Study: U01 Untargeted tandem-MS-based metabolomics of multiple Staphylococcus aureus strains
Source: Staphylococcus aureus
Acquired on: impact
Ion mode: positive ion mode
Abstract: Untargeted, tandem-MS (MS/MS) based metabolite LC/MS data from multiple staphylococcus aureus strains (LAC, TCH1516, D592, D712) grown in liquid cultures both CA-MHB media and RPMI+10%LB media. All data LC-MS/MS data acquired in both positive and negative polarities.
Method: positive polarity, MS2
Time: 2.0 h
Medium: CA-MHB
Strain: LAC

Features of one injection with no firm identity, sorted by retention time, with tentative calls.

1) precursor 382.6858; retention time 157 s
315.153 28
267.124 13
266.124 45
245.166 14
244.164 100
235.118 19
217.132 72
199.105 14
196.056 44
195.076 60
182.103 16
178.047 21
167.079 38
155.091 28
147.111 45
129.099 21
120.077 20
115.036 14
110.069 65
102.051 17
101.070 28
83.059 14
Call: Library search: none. Formula: undetermined. By mass alone: 147.111 C6H15N2O2+, 101.070 C4H9N2O+.

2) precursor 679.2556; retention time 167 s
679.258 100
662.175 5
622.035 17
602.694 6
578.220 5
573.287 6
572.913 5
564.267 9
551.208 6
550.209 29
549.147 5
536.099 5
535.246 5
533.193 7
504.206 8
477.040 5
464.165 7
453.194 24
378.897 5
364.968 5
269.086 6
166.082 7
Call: Likely formula C27H40N6O13 ([M+Na]+, ion C27H40N6NaO13+). Another ion of the same compound would help confirm this.
Peak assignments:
- 679.258 = C27H40N6NaO13+ precursor
- 564.267 = C26H38N5O9+
- 550.209 = C22H33N5NaO10+
- 477.040 = C17H14N2NaO13+

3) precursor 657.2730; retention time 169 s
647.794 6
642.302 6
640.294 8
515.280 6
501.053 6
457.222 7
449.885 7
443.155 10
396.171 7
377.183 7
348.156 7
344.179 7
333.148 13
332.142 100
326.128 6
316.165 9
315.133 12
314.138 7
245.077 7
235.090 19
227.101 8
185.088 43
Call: Likely formula C27H40N6O13 ([M+H]+, ion C27H41N6O13+). A better scan would help confirm this.
Peak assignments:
- 316.165 = C17H22N3O3+
- 235.090 = C8H15N2O6+
Structure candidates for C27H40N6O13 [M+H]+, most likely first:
- CC(C)C(NC(=O)C(CC(=O)O)NC(=O)C1CCC(=O)N1)C(=O)N1CCCC1C(=O)NC(CO)C(=O)NC(CCC(=O)O)C(=O)O (in silico) (0.18)
- none of these (0.82)

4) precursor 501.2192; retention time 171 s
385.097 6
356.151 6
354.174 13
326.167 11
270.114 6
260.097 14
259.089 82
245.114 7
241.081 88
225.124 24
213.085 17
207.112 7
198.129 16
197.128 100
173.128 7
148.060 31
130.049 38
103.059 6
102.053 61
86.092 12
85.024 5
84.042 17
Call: Likely formula C21H32N4O10 ([M+H]+, ion C21H33N4O10+).
Peak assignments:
- 385.097 = C14H17N4O9+
- 354.174 = C14H28NO9+
- 260.097 = C7H18NO9+
- 245.114 = C10H17N2O5+
- 241.081 = C10H13N2O5+
- 225.124 = C11H17N2O3+
- 213.085 = C9H13N2O4+
- 207.112 = C11H15N2O2+
- 197.128 = C10H17N2O2+
- 173.128 = C8H17N2O2+
- 148.060 = C5H10NO4+
- 130.049 = C5H8NO3+
- 102.053 = C4H8NO2+
Structure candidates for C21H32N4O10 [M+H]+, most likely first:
- CC(C)CC(NC(=O)C1CCC(=O)N1)C(=O)NC(CCC(=O)O)C(=O)NC(CCC(=O)O)C(=O)O (in silico) (0.08)
- CCC(C)C(NC(=O)C1CCC(=O)N1)C(=O)NC(CCC(=O)O)C(=O)NC(CCC(=O)O)C(=O)O (in silico) (0.07)
- none of these (0.85)

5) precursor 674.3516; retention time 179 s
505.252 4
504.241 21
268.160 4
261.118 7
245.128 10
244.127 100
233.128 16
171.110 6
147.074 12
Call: Tentatively CC(N)C(=O)NC(C(=O)N1CCCC1C(=O)NC(Cc1ccc(O)cc1)C(=O)N1CCCC1C(=O)NC(CCC(N)=O)C(=O)O)C(C)C or a related isomer (C32H47N7O9, [M+H]+).
Peak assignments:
- 268.160 = C8H22N5O5+
- 261.118 = C9H17N4O5+
- 245.128 = C14H17N2O2+
- 233.128 = C13H17N2O2+
Structure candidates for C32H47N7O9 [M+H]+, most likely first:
- CC(N)C(=O)NC(C(=O)N1CCCC1C(=O)NC(Cc1ccc(O)cc1)C(=O)N1CCCC1C(=O)NC(CCC(N)=O)C(=O)O)C(C)C (0.50)
- none of these (0.50)

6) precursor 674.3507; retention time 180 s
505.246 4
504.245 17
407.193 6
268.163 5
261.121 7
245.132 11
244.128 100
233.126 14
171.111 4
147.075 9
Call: Tentatively CC(N)C(=O)NC(C(=O)N1CCCC1C(=O)NC(Cc1ccc(O)cc1)C(=O)N1CCCC1C(=O)NC(CCC(N)=O)C(=O)O)C(C)C or a related isomer (C32H47N7O9, [M+H]+).
Peak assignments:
- 261.121 = C14H17N2O3+
- 233.126 = C13H17N2O2+
- 171.111 = C8H15N2O2+
Structure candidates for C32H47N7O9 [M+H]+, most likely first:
- CC(N)C(=O)NC(C(=O)N1CCCC1C(=O)NC(Cc1ccc(O)cc1)C(=O)N1CCCC1C(=O)NC(CCC(N)=O)C(=O)O)C(C)C (0.51)
- none of these (0.49)

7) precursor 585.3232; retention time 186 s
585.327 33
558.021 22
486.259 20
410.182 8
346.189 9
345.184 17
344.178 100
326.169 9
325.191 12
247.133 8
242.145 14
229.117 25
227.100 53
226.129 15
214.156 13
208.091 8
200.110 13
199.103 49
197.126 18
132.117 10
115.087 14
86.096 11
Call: Likely formula C26H44N6O9 ([M+H]+, ion C26H45N6O9+). A better scan would help confirm this.
Peak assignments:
- 585.327 = C26H45N6O9+ precursor
- 346.189 = C10H28N5O8+
- 326.169 = C15H24N3O5+
- 247.133 = C15H19O3+
- 242.145 = C6H20N5O5+
- 208.091 = C6H14N3O5+
- 199.103 = C4H15N4O5+
- 115.087 = C5H11N2O+
- 86.096 = C5H12N+

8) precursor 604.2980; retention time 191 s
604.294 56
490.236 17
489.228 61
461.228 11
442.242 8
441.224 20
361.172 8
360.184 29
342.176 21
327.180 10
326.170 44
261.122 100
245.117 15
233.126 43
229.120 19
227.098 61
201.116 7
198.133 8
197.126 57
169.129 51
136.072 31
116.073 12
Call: [M+H]+ of C29H41N5O9; probably beta-casochemotide-1, CC(C)C(NC(=O)C1CCCN1C(=O)C(N)Cc1ccc(O)cc1)C(=O)NC(CCC(=O)O)C(=O)N1CCCC1C(=O)O or a near isomer. Class: Polypeptides.
Peak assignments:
- 604.294 = C29H42N5O9+ precursor
- 489.228 = C24H33N4O7+
- 461.228 = C24H33N2O7+
- 360.184 = C14H26N5O6+
- 326.170 = C15H24N3O5+
- 261.122 = C14H17N2O3+
- 245.117 = C15H17O3+
- 227.098 = C5H15N4O6+
- 198.133 = C8H16N5O+
Structure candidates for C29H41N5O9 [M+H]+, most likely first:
- beta-casochemotide-1, CC(C)C(NC(=O)C1CCCN1C(=O)C(N)Cc1ccc(O)cc1)C(=O)NC(CCC(=O)O)C(=O)N1CCCC1C(=O)O (0.71)
- none of these (0.29)

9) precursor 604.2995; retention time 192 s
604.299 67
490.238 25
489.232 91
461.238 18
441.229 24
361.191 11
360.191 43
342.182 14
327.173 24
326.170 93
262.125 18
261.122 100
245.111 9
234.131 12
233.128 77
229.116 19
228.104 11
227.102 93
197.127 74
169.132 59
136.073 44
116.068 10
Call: [M+H]+ of C29H41N5O9; probably beta-casochemotide-1, CC(C)C(NC(=O)C1CCCN1C(=O)C(N)Cc1ccc(O)cc1)C(=O)NC(CCC(=O)O)C(=O)N1CCCC1C(=O)O or a near isomer. Class: Polypeptides.
Peak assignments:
- 604.299 = C29H42N5O9+ precursor
- 489.232 = C24H33N4O7+
- 342.182 = C19H24N3O3+
- 326.170 = C15H24N3O5+
- 261.122 = C14H17N2O3+
- 233.128 = C13H17N2O2+
- 227.102 = C10H15N2O4+
- 197.127 = C10H17N2O2+
- 169.132 = C9H17N2O+
Structure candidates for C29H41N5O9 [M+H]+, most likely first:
- beta-casochemotide-1, CC(C)C(NC(=O)C1CCCN1C(=O)C(N)Cc1ccc(O)cc1)C(=O)NC(CCC(=O)O)C(=O)N1CCCC1C(=O)O (0.74)
- none of these (0.26)

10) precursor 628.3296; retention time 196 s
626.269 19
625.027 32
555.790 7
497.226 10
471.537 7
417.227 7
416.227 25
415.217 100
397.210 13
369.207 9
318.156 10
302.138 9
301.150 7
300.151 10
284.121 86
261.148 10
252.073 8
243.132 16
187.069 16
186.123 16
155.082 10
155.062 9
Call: Likely formula C27H45N7O10 ([M+H]+, ion C27H46N7O10+). A better scan would help confirm this.
Peak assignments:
- 300.151 = C8H22N5O7+
- 261.148 = C16H21O3+
- 187.069 = C7H11N2O4+
- 186.123 = C8H16N3O2+
- 155.082 = C7H11N2O2+

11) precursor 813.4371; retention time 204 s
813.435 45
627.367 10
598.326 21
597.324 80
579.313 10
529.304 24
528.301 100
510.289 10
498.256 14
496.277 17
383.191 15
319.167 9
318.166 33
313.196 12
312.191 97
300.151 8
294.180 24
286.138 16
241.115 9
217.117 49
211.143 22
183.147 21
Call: Likely formula C36H60N8O13 ([M+H]+, ion C36H61N8O13+).
Peak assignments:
- 813.435 = C36H61N8O13+ precursor
- 294.180 = C15H24N3O3+
- 211.143 = C11H19N2O2+
- 183.147 = C10H19N2O+

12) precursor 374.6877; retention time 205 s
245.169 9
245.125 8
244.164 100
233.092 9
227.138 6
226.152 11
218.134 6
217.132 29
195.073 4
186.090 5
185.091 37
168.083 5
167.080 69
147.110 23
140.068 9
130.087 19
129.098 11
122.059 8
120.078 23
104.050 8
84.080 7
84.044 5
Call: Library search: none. Formula: undetermined. By mass alone: 130.087 C6H12NO2+, 104.050 C7H6N+, 84.080 C5H10N+, 84.044 C4H6NO+.

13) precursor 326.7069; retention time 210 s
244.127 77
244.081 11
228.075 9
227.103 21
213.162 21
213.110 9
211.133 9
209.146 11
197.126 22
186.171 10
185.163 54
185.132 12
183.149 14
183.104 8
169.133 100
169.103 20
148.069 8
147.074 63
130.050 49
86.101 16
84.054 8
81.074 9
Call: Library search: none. Formula: undetermined. By mass alone: 84.054 C3H6N3+.

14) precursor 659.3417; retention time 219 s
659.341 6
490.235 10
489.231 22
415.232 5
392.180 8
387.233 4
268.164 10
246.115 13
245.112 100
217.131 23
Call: [M+H]+ of C32H46N6O9; probably CC(NC(=O)C(N)C(C)C)C(=O)N1CCCC1C(=O)NC(Cc1ccccc1)C(=O)N1CCCC1C(=O)NC(CCC(=O)O)C(=O)O or a near isomer. Class: Carboxylic acids and derivatives.
Peak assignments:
- 659.341 = C32H47N6O9+ precursor
- 392.180 = C19H26N3O6+
- 268.164 = C13H22N3O3+
Structure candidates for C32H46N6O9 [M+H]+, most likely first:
- CC(NC(=O)C(N)C(C)C)C(=O)N1CCCC1C(=O)NC(Cc1ccccc1)C(=O)N1CCCC1C(=O)NC(CCC(=O)O)C(=O)O (0.80)
- none of these (0.20)

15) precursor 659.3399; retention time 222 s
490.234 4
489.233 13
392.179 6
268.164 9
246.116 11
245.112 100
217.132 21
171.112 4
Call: [M+H]+ of C32H46N6O9; probably CC(NC(=O)C(N)C(C)C)C(=O)N1CCCC1C(=O)NC(Cc1ccccc1)C(=O)N1CCCC1C(=O)NC(CCC(=O)O)C(=O)O or a near isomer. Class: Carboxylic acids and derivatives.
Peak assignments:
- 392.179 = C19H26N3O6+
- 268.164 = C13H22N3O3+
- 217.132 = C13H17N2O+
- 171.112 = C8H15N2O2+
Structure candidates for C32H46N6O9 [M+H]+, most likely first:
- CC(NC(=O)C(N)C(C)C)C(=O)N1CCCC1C(=O)NC(Cc1ccccc1)C(=O)N1CCCC1C(=O)NC(CCC(=O)O)C(=O)O (0.80)
- none of these (0.20)
